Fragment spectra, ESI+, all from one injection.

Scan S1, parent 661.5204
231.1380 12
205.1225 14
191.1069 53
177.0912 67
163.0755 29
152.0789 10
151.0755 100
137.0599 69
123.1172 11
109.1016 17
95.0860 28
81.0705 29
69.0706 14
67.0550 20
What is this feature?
Small ions: 109.1016 C8H13+, 95.0860 C7H11+, 81.0705 C6H9+, 69.0706 C5H9+, 67.0550 C5H7+. tR 6.4 min.

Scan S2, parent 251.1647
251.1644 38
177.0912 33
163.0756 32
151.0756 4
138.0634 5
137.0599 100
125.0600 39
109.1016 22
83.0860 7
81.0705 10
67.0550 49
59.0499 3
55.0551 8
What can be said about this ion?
Small ions: 125.0600 C7H9O2+, 109.1016 C8H13+, 83.0860 C6H11+, 81.0705 C6H9+, 67.0550 C5H7+, 55.0551 C4H7+. tR 6.5 min.

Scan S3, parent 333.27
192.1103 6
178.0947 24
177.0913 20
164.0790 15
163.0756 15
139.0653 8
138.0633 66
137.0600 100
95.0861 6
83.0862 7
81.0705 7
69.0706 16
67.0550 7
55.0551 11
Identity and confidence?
Small ions: 95.0861 C7H11+, 83.0862 C6H11+, 81.0705 C6H9+, 69.0706 C5H9+, 67.0550 C5H7+, 55.0551 C4H7+. tR 6.4 min.

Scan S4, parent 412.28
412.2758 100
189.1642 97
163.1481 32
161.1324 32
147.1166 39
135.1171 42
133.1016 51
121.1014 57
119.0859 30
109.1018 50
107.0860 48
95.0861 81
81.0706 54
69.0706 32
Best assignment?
Small ions: 163.1481 C12H19+, 119.0859 C9H11+, 109.1018 C8H13+, 107.0860 C8H11+, 95.0861 C7H11+, 81.0706 C6H9+, 69.0706 C5H9+. tR 6.2 min.

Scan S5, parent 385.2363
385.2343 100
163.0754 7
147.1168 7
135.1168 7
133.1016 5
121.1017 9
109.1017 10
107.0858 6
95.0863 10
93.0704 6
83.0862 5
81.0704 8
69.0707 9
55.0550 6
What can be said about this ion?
Small ions: 109.1017 C8H13+, 107.0858 C8H11+, 95.0863 C7H11+, 93.0704 C7H9+, 83.0862 C6H11+, 81.0704 C6H9+, 69.0707 C5H9+, 55.0550 C4H7+. tR 6.5 min.

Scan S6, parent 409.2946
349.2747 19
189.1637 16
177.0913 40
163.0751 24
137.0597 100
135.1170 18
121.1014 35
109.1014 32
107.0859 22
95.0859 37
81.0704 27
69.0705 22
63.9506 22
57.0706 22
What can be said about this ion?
Small ions: 109.1014 C8H13+, 107.0859 C8H11+, 95.0859 C7H11+, 81.0704 C6H9+, 69.0705 C5H9+, 57.0706 C4H9+. tR 6.3 min.

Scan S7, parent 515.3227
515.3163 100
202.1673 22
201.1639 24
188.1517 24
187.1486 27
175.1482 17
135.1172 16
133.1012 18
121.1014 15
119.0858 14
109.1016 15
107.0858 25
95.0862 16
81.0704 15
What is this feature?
Small ions: 119.0858 C9H11+, 109.1016 C8H13+, 107.0858 C8H11+, 95.0862 C7H11+, 81.0704 C6H9+. tR 6.5 min.

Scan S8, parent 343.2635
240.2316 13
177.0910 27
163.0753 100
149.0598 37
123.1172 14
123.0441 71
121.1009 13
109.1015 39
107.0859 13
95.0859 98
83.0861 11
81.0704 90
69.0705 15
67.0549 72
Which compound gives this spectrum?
Small ions: 109.1015 C8H13+, 107.0859 C8H11+, 95.0859 C7H11+, 83.0861 C6H11+, 81.0704 C6H9+, 69.0705 C5H9+, 67.0549 C5H7+. tR 6.0 min.

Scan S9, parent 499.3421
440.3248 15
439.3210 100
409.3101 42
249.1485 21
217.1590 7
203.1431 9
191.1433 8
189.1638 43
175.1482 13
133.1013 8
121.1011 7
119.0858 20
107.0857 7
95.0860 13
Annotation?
Small ions: 119.0858 C9H11+, 107.0857 C8H11+, 95.0860 C7H11+. tR 6.0 min.

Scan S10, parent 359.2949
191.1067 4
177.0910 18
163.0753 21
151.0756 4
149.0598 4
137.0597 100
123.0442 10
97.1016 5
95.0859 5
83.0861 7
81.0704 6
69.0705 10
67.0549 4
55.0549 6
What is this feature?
Small ions: 97.1016 C7H13+, 95.0859 C7H11+, 83.0861 C6H11+, 81.0704 C6H9+, 69.0705 C5H9+, 55.0549 C4H7+. tR 5.9 min.

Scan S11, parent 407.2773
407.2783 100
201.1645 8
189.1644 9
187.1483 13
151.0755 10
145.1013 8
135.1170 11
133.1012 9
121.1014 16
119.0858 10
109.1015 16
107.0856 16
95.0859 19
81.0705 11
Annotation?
Small ions: 119.0858 C9H11+, 109.1015 C8H13+, 107.0856 C8H11+, 95.0859 C7H11+, 81.0705 C6H9+. tR 6.3 min.

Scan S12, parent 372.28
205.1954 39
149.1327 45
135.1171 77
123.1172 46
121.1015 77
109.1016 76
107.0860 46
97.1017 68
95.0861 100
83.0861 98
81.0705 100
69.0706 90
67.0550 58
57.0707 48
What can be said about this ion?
Small ions: 109.1016 C8H13+, 107.0860 C8H11+, 97.1017 C7H13+, 95.0861 C7H11+, 83.0861 C6H11+, 81.0705 C6H9+, 69.0706 C5H9+, 67.0550 C5H7+, 57.0707 C4H9+. tR 6.2 min.

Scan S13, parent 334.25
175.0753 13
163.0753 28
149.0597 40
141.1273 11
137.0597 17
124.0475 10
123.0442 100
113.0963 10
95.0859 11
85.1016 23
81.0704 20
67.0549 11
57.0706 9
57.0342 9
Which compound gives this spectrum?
Small ions: 113.0963 C7H13O+, 95.0859 C7H11+, 85.1016 C6H13+, 81.0704 C6H9+, 67.0549 C5H7+, 57.0706 C4H9+, 57.0342 C3H5O+. tR 5.9 min.

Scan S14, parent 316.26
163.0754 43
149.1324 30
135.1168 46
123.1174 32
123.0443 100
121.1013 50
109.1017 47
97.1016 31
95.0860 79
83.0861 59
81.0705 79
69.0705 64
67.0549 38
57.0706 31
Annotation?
Small ions: 109.1017 C8H13+, 97.1016 C7H13+, 95.0860 C7H11+, 83.0861 C6H11+, 81.0705 C6H9+, 69.0705 C5H9+, 67.0549 C5H7+, 57.0706 C4H9+. tR 6.6 min.

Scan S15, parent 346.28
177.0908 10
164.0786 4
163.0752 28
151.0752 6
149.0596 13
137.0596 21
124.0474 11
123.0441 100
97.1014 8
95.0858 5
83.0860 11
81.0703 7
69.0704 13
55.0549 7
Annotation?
Small ions: 97.1014 C7H13+, 83.0860 C6H11+, 81.0703 C6H9+, 69.0704 C5H9+, 55.0549 C4H7+. tR 6.4 min.

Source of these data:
Species: Euphorbiaceae
Mass spectrometer: Q-Exactive Plus
Preparation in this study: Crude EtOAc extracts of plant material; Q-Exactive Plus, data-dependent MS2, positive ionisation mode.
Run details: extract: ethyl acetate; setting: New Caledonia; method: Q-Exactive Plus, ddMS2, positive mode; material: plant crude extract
Dataset: New Caledonian Euphorbiaceae part1
